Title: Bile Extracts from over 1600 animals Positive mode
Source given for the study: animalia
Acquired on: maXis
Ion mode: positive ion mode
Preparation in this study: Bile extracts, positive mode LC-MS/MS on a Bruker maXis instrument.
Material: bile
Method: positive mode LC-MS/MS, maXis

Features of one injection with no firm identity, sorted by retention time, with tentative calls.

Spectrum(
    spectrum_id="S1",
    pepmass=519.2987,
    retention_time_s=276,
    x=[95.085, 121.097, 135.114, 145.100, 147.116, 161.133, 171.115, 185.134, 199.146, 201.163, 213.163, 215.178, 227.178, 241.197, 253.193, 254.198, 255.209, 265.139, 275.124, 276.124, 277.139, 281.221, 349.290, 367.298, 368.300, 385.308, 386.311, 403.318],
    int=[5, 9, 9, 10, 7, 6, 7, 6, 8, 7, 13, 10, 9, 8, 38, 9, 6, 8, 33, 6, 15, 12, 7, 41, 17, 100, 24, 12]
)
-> The ion is C26H47O8S+. This scan alone may not settle the call. Some main peaks are unassigned, so the spectrum may be mixed.

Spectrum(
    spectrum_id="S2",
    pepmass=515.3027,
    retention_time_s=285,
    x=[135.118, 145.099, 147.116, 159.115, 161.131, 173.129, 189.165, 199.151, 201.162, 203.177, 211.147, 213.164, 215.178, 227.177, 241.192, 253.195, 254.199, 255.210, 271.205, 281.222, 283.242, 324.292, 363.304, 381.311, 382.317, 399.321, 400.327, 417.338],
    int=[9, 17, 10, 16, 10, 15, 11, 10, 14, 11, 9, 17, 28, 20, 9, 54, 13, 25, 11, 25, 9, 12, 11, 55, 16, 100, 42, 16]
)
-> The ion is C27H47O7S+. This scan alone may not settle the call. Some main peaks are unassigned, so the spectrum may be mixed.

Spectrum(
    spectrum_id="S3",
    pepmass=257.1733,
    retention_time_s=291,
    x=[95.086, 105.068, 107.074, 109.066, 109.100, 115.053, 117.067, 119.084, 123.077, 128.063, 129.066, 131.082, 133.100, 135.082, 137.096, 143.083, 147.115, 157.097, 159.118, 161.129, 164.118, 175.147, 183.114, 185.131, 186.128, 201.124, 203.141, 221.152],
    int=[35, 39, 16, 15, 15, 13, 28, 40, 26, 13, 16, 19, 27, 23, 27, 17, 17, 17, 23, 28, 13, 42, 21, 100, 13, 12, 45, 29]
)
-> Best ion formula, uncertain: C14H25O4+. This spectrum alone may not be enough to confirm it. Confidence 0.62.
Peak assignments: 221.152 = C14H21O2+ | 203.141 = C14H19O+ | 185.131 = C14H17+ | 175.147 = C13H19+ | 159.118 = C12H15+ | 137.096 = C9H13O+ | 133.100 = C10H13+ | 115.053 = C9H7+ | 109.100 = C8H13+ | 109.066 = C7H9O+ | 95.086 = C7H11+

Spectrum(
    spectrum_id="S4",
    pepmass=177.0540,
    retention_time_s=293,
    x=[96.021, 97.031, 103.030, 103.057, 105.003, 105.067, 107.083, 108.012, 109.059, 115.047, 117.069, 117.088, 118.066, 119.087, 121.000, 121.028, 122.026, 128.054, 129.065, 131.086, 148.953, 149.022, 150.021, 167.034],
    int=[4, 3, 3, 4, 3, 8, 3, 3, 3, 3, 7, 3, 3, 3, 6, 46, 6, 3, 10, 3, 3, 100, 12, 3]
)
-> The ion is C10H9O3+. This scan alone may not settle the call. Confidence 0.98.
Peak assignments: 149.022 = C8H5O3+ | 121.028 = C7H5O2+
Ranked candidates for C10H10O4 [M+H-H2O]+: Monoethyl phthalate, CCOC(=O)c1ccccc1C(=O)O, p=0.32 | something else, p=0.68

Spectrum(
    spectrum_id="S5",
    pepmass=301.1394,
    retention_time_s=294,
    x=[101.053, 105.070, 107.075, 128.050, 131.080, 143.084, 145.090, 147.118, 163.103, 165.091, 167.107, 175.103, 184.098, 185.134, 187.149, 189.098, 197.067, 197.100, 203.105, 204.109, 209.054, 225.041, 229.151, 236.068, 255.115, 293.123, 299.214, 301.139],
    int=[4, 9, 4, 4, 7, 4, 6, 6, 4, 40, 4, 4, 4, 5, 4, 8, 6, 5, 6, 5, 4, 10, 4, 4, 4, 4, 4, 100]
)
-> Best ion formula, uncertain: C16H22NaO4+. This ion alone may not settle the call. Confidence 0.88.
Peak assignments: 301.139 = C16H22NaO4+ precursor | 187.149 = C14H19+ | 185.134 = C14H17+ | 167.107 = C10H15O2+ | 165.091 = C10H13O2+ | 147.118 = C11H15+ | 143.084 = C11H11+ | 105.070 = C8H9+

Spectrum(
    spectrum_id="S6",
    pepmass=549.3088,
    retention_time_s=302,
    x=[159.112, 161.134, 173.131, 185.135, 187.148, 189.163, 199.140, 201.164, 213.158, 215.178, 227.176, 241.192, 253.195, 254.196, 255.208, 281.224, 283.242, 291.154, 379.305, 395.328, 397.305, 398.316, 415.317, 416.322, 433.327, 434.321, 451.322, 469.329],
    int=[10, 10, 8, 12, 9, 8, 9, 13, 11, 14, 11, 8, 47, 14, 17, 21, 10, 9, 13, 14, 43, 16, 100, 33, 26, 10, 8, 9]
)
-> The ion is C27H49O9S+. This scan alone may not settle the call. Some main peaks are unassigned, so the spectrum may be mixed.

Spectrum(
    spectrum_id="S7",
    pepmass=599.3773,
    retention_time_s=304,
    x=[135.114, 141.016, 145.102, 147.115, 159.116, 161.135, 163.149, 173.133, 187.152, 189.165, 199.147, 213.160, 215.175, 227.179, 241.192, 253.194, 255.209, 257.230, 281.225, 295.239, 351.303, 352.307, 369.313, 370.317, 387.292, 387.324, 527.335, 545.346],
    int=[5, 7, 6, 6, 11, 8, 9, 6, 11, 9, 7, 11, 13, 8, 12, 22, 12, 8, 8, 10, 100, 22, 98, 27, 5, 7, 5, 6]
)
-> Likely formula C32H54O10 ([M+H]+, ion C32H55O10+).

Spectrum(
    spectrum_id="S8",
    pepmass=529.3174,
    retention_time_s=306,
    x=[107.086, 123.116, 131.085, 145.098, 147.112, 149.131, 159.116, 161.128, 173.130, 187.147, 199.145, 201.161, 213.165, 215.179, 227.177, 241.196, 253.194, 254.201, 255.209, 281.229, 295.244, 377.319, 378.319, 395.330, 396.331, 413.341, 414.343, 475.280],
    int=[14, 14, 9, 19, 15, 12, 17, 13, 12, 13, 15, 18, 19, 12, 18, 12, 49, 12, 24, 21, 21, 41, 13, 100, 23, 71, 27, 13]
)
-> The ion is C28H49O7S+. Class: Steroids and steroid derivatives. Confidence 0.99.
Peak assignments: 413.341 = C25H49O2S+ | 295.244 = C19H35S+ | 281.229 = C18H33S+ | 255.209 = C19H27+ | 253.194 = C19H25+ | 227.177 = C17H23+ | 215.179 = C16H23+ | 213.165 = C16H21+ | 187.147 = C14H19+ | 159.116 = C12H15+ | 149.131 = C11H17+ | 131.085 = C10H11+ | 123.116 = C9H15+ | 107.086 = C8H11+

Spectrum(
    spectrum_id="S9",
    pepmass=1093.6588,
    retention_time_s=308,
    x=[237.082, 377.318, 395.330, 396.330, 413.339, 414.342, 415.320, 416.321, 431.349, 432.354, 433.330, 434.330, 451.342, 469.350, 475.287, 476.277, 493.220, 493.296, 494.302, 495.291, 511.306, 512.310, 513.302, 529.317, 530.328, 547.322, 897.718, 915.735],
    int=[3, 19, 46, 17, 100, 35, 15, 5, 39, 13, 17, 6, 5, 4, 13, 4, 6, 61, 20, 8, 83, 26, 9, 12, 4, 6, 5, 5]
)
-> Best ion formula, uncertain: C56H101O16S2+. This ion alone may not settle the call. Confidence 0.88.
Peak assignments: 897.718 = C53H101O8S+ | 431.349 = C28H47O3+ | 413.339 = C28H45O2+ | 377.318 = C28H41+

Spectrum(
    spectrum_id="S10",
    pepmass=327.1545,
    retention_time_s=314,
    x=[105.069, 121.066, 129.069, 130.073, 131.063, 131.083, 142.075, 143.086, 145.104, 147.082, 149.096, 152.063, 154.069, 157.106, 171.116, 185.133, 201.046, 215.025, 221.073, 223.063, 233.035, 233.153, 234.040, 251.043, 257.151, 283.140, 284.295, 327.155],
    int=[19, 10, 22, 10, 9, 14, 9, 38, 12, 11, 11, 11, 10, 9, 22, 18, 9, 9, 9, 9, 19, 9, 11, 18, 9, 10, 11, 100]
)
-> Best ion formula, uncertain: C18H24NaO4+. This ion alone may not settle the call.

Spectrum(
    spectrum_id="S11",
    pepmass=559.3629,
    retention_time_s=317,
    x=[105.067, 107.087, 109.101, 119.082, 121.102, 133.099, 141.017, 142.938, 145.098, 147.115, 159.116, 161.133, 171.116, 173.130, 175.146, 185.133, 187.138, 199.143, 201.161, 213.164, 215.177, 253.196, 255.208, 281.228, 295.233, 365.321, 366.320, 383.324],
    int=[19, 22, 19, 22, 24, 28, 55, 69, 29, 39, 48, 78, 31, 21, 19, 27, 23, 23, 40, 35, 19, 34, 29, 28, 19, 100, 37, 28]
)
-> Best ion formula, uncertain: C33H51O7+. Confidence 0.61.
Peak assignments: 365.321 = C27H41+ | 281.228 = C21H29+ | 253.196 = C19H25+ | 215.177 = C16H23+ | 213.164 = C16H21+ | 185.133 = C14H17+ | 171.116 = C13H15+ | 161.133 = C12H17+ | 159.116 = C12H15+ | 141.017 = C6H5O4+ | 121.102 = C9H13+ | 109.101 = C8H13+ | 107.087 = C8H11+

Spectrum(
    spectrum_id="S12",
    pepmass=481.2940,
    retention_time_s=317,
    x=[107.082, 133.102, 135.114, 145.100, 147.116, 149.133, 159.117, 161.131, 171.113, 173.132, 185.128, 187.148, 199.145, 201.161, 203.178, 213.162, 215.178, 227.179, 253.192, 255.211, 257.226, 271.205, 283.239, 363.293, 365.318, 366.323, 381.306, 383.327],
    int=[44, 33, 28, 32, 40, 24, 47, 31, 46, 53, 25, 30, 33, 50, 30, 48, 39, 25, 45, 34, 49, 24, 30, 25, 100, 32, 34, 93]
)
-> The ion is C27H45O5S+. Class: Steroids and steroid derivatives. Confidence 0.96.
Peak assignments: 383.327 = C27H43O+ | 283.239 = C21H31+ | 271.205 = C19H27O+ | 257.226 = C19H29+ | 253.192 = C19H25+ | 227.179 = C17H23+ | 215.178 = C16H23+ | 213.162 = C16H21+ | 203.178 = C15H23+ | 187.148 = C14H19+ | 173.132 = C13H17+ | 161.131 = C12H17+ | 159.117 = C12H15+ | 149.133 = C11H17+ | 147.116 = C11H15+ | 145.100 = C11H13+ | 133.102 = C10H13+

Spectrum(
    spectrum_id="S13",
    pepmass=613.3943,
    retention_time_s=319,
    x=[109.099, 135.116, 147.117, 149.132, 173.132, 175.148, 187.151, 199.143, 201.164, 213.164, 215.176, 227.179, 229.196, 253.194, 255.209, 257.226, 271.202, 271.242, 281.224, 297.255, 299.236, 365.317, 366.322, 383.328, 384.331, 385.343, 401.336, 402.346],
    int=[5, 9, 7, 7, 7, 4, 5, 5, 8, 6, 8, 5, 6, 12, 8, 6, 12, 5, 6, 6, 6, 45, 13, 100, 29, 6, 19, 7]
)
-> Tentatively cholestane-3,7,12,25-tetrol-3-glucuronide, CC(CCCC(C)(C)O)C1CCC2C3C(O)CC4CC(OC5OC(C(=O)O)C(O)C(O)C5O)CCC4(C)C3CC(O)C12C or a related isomer (C33H56O10, [M+H]+).

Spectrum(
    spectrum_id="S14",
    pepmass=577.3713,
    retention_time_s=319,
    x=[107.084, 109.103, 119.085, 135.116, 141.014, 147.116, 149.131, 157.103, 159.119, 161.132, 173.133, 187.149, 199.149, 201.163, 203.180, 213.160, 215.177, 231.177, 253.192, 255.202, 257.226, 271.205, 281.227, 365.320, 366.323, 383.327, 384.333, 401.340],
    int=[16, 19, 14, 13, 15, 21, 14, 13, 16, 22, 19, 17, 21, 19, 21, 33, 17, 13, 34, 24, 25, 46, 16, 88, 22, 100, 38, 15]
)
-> Best ion formula, uncertain: C33H53O8+. Class: Steroids and steroid derivatives. This scan alone may not settle the call. Confidence 0.87.
Peak assignments: 401.340 = C27H45O2+ | 383.327 = C27H43O+ | 365.320 = C27H41+ | 281.227 = C21H29+ | 271.205 = C19H27O+ | 257.226 = C19H29+ | 215.177 = C16H23+ | 203.180 = C15H23+ | 201.163 = C15H21+ | 199.149 = C15H19+ | 187.149 = C14H19+ | 173.133 = C13H17+ | 161.132 = C12H17+ | 149.131 = C11H17+ | 147.116 = C11H15+ | 135.116 = C10H15+ | 119.085 = C9H11+ | 109.103 = C8H13+
Ranked candidates for C33H52O8 [M+H]+: calcidiol 3-O-(beta-glucuronide), C=C1CCC(OC2OC(C(=O)O)C(O)C(O)C2O)CC1=CC=C1CCCC2(C)C1CCC2C(C)CCCC(C)(C)O, p=0.25 | 1-Hydroxyvitamin D3 3-glucopyranoside, C=C1C(=CC=C2CCCC3(C)C2CCC3C(C)CCCC(C)C)CC(OC2OC(C(=O)O)C(O)C(O)C2O)CC1O, p=0.03 | something else, p=0.72

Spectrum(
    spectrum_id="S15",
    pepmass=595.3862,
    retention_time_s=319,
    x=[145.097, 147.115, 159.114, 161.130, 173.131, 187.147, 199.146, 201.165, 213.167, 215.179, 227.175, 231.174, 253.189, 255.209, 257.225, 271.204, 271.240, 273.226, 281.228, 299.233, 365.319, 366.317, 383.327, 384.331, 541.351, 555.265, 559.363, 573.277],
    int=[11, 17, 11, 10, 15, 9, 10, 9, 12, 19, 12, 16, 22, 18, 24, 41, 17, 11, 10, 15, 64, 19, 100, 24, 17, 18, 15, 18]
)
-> Best ion formula, uncertain: C33H55O9+. This scan alone may not settle the call. Confidence 0.80.
Peak assignments: 559.363 = C33H51O7+ | 541.351 = C33H49O6+ | 383.327 = C27H43O+ | 365.319 = C27H41+ | 281.228 = C21H29+ | 271.240 = C20H31+ | 271.204 = C19H27O+ | 257.225 = C19H29+ | 255.209 = C19H27+ | 231.174 = C16H23O+ | 215.179 = C16H23+ | 201.165 = C15H21+ | 199.146 = C15H19+ | 187.147 = C14H19+ | 173.131 = C13H17+
Ranked candidates for C33H56O10 [M+H-H2O]+: cholestane-3,7,12,25-tetrol-3-glucuronide, CC(CCCC(C)(C)O)C1CCC2C3C(O)CC4CC(OC5OC(C(=O)O)C(O)C(O)C5O)CCC4(C)C3CC(O)C12C, p=0.15 | something else, p=0.85

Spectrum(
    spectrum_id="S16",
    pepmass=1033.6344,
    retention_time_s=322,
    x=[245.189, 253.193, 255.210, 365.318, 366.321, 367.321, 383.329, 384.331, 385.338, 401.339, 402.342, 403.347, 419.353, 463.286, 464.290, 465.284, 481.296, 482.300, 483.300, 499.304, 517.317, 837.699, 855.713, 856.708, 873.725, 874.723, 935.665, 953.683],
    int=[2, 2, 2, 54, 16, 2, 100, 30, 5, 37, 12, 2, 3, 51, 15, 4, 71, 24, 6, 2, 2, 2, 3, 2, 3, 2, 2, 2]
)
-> Best ion formula, uncertain: C54H97O14S2+. Confidence 0.57.
Peak assignments: 401.339 = C27H45O2+ | 383.329 = C27H43O+ | 365.318 = C27H41+

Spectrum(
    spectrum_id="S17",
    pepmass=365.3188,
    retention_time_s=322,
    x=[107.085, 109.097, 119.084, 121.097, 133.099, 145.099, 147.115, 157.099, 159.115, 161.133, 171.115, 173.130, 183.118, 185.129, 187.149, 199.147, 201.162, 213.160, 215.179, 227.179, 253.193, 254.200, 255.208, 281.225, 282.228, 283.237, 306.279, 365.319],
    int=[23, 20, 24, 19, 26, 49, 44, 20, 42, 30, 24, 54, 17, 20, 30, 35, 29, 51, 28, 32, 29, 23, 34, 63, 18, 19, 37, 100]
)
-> Best ion formula, uncertain: C27H41+. Confidence 0.79.
Peak assignments: 365.319 = C27H41+ precursor | 281.225 = C21H29+ | 255.208 = C19H27+ | 253.193 = C19H25+ | 227.179 = C17H23+ | 215.179 = C16H23+ | 201.162 = C15H21+ | 199.147 = C15H19+ | 187.149 = C14H19+ | 183.118 = C14H15+ | 171.115 = C13H15+ | 161.133 = C12H17+ | 159.115 = C12H15+ | 157.099 = C12H13+ | 147.115 = C11H15+ | 119.084 = C9H11+ | 107.085 = C8H11+

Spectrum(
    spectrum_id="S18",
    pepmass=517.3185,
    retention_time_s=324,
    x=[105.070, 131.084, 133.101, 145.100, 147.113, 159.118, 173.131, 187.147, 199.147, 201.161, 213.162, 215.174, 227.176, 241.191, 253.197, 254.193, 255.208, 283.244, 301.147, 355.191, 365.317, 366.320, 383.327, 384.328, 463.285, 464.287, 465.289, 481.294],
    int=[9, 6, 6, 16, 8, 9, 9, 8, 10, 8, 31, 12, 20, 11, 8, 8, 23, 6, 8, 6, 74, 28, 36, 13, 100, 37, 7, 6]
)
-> The ion is C27H49O7S+. This scan alone may not settle the call. Some main peaks are unassigned, so the spectrum may be mixed.

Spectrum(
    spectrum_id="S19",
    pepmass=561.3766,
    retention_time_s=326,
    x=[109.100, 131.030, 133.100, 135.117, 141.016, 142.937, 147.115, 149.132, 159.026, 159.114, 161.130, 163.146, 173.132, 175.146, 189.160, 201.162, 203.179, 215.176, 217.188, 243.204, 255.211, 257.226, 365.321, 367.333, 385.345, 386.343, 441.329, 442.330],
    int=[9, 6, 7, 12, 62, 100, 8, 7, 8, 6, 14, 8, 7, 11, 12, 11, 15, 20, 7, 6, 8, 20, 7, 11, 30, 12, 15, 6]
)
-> Best ion formula, uncertain: C33H53O7+. Some main peaks are unassigned, so the spectrum may be mixed.
